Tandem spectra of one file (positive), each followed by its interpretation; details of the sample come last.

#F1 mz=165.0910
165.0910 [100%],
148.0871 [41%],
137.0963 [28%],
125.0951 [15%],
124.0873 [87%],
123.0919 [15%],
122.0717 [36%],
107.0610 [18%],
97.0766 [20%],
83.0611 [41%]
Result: Best ion formula, uncertain: C10H13O2+. This scan alone may not settle the call. Eluted at 638 s.

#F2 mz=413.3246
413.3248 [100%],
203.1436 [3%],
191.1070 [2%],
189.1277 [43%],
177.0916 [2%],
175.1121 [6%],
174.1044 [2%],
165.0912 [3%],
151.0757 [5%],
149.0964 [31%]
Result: Ranked ion formulas (unconfirmed): C22H46NaO5+ (score 0.08, explains 97%). Fragments with one fitting formula: 149.0964 C10H13O+. Eluted at 627 s.

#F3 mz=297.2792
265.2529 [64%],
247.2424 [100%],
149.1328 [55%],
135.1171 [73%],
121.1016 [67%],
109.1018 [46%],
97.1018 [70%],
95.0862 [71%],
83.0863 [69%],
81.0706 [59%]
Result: Ion C19H37O2+, likely [M+H]+ of C19H36O2; structure open. (p = 0.84). Eluted at 631 s.

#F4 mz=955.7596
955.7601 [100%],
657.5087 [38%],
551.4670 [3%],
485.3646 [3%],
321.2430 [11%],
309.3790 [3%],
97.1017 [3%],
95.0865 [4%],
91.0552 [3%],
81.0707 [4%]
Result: Best ion formula, uncertain: C57H104NaO9+. Eluted at 632 s.

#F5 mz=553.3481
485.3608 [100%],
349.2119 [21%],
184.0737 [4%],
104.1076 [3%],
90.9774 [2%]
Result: Ranked ion formulas (unconfirmed): C29H49N2O8+ (score 0.19, explains 88%). Eluted at 627 s.

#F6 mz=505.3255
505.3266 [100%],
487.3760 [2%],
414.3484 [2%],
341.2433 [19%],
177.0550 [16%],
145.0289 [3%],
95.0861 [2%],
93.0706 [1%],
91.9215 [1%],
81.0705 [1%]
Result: Fragments with one fitting formula: 95.0861 C7H11+, 93.0706 C7H9+, 81.0705 C6H9+. Eluted at 644 s.

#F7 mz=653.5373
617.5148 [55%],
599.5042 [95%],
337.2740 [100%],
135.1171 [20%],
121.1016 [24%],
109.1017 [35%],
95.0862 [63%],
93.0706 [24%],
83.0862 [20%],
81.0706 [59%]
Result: Fragment formulas: 599.5042 C39H67O4+, 337.2740 C21H37O3+, 95.0862 C7H11+. Best ion formula, uncertain: C39H73O7+. Eluted at 659 s.

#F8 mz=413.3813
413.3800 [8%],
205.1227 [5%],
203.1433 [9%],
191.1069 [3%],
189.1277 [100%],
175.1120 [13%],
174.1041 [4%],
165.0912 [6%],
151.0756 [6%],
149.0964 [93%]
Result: Ranked ion formulas (unconfirmed): C26H53OS+ (score 0.11, explains 75%). Fragments with one fitting formula: 149.0964 C10H13O+. Eluted at 625 s.

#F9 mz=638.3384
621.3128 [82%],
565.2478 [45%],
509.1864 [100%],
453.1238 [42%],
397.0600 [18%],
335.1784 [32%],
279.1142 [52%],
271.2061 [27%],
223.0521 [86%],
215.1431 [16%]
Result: Assigned ions: 621.3128 C33H51O7P2+, 509.1864 C25H35O7P2+, 279.1142 C8H25O6P2+, 223.0521 C11H12O3P+. Tentatively CC(C)(C)c1ccc(OP2OCC3(CO2)COP(=O)(Oc2ccc(C(C)(C)C)cc2C(C)(C)C)OC3)c(C(C)(C)C)c1 (C33H50O7P2, [M+NH4]+). (p = 0.53). Eluted at 652 s.
Chance of each structure for C33H50O7P2 [M+NH4]+: CC(C)(C)c1ccc(OP2OCC3(CO2)COP(=O)(Oc2ccc(C(C)(C)C)cc2C(C)(C)C)OC3)c(C(C)(C)C)c1: 0.53; not listed: 0.47

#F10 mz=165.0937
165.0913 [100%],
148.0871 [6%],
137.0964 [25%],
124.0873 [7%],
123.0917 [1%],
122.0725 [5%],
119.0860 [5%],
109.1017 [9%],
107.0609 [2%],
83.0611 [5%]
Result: No confident match or formula. Eluted at 629 s.

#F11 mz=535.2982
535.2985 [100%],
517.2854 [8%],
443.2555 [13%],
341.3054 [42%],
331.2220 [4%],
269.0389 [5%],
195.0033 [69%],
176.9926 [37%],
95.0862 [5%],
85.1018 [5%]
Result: Fragments with one fitting formula: 95.0862 C7H11+, 85.1018 C6H13+. Eluted at 626 s.

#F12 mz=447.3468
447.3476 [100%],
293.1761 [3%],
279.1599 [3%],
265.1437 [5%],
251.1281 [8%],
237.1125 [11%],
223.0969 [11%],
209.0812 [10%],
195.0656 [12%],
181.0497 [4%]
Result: Best ion formula, uncertain: C28H47O4+. This scan alone may not settle the call. (p = 0.73). Eluted at 631 s.

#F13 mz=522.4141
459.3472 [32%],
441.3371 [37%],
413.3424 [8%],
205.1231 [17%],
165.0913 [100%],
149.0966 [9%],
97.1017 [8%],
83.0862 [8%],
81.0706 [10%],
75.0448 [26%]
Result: Main product ions: 459.3472 C29H47O4+, 441.3371 C29H45O3+, 205.1231 C13H17O2+, 165.0913 C10H13O2+, 81.0706 C6H9+, 75.0448 C3H7O2+. Ion C31H56NO5+, likely [M+NH4]+ of C31H52O5; structure open. (p = 0.89). Eluted at 628 s.

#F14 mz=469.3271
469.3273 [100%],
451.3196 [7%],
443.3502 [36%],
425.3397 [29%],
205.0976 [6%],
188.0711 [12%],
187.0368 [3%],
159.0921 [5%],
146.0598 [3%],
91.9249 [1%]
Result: Neutral losses: CO2 to 425.3397. Fragments with one fitting formula: 159.0921 C10H11N2+. Eluted at 631 s.

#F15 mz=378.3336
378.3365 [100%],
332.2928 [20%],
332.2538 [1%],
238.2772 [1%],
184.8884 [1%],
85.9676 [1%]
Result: Best ion formula, uncertain: C22H45NNaO2+. Another ion of the same compound would help confirm this. (p = 0.65). Eluted at 624 s.

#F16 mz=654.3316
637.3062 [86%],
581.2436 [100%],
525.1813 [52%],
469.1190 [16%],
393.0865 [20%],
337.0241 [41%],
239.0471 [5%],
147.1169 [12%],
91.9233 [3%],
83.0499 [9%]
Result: Tentatively CC(C)(C)c1ccc(OP2(=O)OCC3(CO2)COP(=O)(Oc2ccc(C(C)(C)C)cc2C(C)(C)C)OC3)c(C(C)(C)C)c1 (C33H50O8P2, [M+NH4]+). (p = 0.66). Eluted at 628 s.
Chance of each structure for C33H50O8P2 [M+NH4]+: CC(C)(C)c1ccc(OP2(=O)OCC3(CO2)COP(=O)(Oc2ccc(C(C)(C)C)cc2C(C)(C)C)OC3)c(C(C)(C)C)c1: 0.66; not listed: 0.34

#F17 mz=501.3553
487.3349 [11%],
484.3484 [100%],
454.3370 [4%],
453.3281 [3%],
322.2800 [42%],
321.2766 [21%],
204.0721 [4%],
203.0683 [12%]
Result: Ion formula C29H50NaO5+; adduct and structure open. This scan alone may not settle the call. Eluted at 627 s.

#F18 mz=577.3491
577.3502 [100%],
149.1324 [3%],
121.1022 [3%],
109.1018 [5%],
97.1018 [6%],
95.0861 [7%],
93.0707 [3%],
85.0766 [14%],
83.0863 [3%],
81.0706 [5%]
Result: Best ion formula, uncertain: C34H50NaO6+. Another ion of the same compound would help confirm this. (p = 0.58). Eluted at 646 s.

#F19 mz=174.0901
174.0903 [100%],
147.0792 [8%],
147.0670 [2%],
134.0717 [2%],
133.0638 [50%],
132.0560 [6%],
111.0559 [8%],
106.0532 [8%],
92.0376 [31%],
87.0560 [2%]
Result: Neutral losses: HCN to 147.0792. Fragments with one fitting formula: 132.0560 C7H6N3+. Eluted at 637 s.

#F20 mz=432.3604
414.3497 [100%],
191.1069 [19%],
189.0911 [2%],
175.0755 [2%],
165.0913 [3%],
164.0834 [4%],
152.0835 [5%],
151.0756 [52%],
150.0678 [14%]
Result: Ranked ion formulas (unconfirmed): C26H46N3O2+ (score 0.57, explains 100%). If right, neutral C26H45N3O2, [M+H]+. If C26H46N3O2+: fragments: 414.3497 C26H44N3O+, 191.1069 C12H15O2+, 151.0756 C9H11O2+. Neutral losses: H2O to 414.3497. Eluted at 645 s.

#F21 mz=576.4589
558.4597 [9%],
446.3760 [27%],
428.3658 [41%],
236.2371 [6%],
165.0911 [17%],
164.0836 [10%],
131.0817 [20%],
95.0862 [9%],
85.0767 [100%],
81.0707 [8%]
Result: Fragments with one fitting formula: 131.0817 C5H11N2O2+, 95.0862 C7H11+, 85.0767 C4H9N2+. Eluted at 655 s.

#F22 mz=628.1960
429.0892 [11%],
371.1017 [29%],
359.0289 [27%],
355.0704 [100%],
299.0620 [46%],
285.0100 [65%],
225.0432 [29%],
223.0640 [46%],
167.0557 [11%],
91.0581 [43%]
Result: Likely siloxane background ion. (p = 0.95). Eluted at 649 s.

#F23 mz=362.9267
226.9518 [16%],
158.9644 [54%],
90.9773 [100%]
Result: Reads as salt cluster ion (C5H5O10Na6+). (p = 0.94). Eluted at 622 s.

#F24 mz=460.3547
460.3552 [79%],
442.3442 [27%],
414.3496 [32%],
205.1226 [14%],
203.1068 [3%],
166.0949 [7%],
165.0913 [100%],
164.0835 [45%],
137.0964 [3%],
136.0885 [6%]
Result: Ranked ion formulas (unconfirmed): C27H46N3O3+ (score 0.62, explains 95%); C25H51NO4P+ (score 0.38, explains 86%). If right, neutral C27H45N3O3, [M+H]+. If C27H46N3O3+: peaks explained: 442.3442 C27H44N3O2+, 414.3496 C26H44N3O+, 165.0913 C10H13O2+. Neutral losses: H2O to 442.3442, CH2O2 to 414.3496. Eluted at 642 s.

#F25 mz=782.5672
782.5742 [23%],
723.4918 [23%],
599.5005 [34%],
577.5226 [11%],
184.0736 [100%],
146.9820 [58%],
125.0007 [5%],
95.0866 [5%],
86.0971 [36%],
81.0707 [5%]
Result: Fragment formulas: 577.5226 C37H69O4+, 146.9820 C2H5NaO4P+, 86.0971 C5H12N+. Best ion formula, uncertain: C42H82NNaO8P+. (p = 0.64). Eluted at 624 s.

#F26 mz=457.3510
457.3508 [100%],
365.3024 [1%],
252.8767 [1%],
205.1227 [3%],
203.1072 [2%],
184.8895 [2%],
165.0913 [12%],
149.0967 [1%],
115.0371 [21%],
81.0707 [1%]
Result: Ranked ion formulas (unconfirmed): C24H50NaO6+ (score 0.15, explains 79%). Fragments with one fitting formula: 81.0707 C6H9+. Eluted at 621 s.

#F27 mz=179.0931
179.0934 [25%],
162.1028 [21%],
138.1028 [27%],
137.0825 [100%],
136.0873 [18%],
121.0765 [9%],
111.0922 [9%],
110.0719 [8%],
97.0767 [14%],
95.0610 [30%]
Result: Peaks explained: 137.0825 C6H9N4+, 136.0873 C7H10N3+, 121.0765 C7H9N2+, 111.0922 C6H11N2+, 97.0767 C5H9N2+, 95.0610 C5H7N2+. Ion C8H11N4O+, likely [M+H]+ of C8H10N4O; structure open. (p = 0.81). Eluted at 649 s.

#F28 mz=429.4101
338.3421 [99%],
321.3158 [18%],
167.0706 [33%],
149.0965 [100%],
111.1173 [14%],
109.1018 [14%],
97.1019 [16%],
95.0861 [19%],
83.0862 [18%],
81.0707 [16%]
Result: Fragments with one fitting formula: 149.0965 C10H13O+, 95.0861 C7H11+, 83.0862 C6H11+. Eluted at 644 s.

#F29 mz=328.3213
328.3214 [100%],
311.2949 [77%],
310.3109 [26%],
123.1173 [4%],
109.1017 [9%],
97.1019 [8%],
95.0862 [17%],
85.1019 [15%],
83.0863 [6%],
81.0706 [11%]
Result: Main product ions: 311.2949 C20H39O2+, 310.3109 C20H40NO+. Likely NAE 18:0, CCCCCCCCCCCCCCCCCC(=O)NCCO or a close isomer (C20H41NO2, [M+H]+). (p = 0.82). Eluted at 635 s.
Chance of each structure for C20H41NO2 [M+H]+: NAE 18:0, CCCCCCCCCCCCCCCCCC(=O)NCCO: 0.82; not listed: 0.18

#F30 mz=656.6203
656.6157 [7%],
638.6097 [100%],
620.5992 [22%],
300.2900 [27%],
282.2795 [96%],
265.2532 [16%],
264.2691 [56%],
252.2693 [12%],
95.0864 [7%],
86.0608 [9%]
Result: Main product ions: 638.6097 C40H80NO4+, 282.2795 C18H36NO+. Tentatively the lipid Cer 40:0;O4 (C40H81NO5, [M+H]+). (p = 0.54). Eluted at 650 s.

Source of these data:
Sample origin: Mus musculus
Mass spectrometer: Q Exactive
Study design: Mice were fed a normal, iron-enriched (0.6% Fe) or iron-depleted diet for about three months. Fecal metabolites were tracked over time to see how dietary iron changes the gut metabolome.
Sample metadata: treatment: normal chow diet (control); time: day 96; extract: methanol-water (4:1); method: C18 reverse phase, positive ESI, Q Exactive; material: feces; health: healthy
Title: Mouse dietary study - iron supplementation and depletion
Keywords: Dietary study, iron, metals
